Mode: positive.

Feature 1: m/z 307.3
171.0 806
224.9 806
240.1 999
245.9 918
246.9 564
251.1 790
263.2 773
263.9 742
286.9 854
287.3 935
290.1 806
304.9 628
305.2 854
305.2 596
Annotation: Tentative composition C18H36NaO2+. This ion alone may not settle the call. Eluted at 1.1 min.

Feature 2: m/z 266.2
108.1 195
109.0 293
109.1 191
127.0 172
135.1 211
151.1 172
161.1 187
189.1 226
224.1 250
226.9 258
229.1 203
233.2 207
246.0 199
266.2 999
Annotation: Composition C13H25NNaO3+; not identified further. This ion alone may not settle the call. Eluted at 4.0 min.

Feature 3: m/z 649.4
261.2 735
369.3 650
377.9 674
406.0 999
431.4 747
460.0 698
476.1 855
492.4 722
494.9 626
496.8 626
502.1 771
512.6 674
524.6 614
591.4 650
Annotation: Tentative composition C32H66NaO11+. This ion alone may not settle the call. Eluted at 6.5 min.

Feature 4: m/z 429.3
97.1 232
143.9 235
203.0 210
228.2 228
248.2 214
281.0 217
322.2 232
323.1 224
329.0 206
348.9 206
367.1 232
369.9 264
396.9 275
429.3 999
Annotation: Tentative composition C22H46NaO6+. This ion alone may not settle the call. Eluted at 6.8 min.

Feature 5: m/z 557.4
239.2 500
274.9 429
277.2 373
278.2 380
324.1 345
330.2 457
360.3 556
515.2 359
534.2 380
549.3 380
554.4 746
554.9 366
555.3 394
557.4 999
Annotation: Tentative composition C30H62NaO7+. This ion alone may not settle the call. Eluted at 8.5 min.

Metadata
Organism listed for the study: Homo sapiens
Mass spectrometer: maXis
Title: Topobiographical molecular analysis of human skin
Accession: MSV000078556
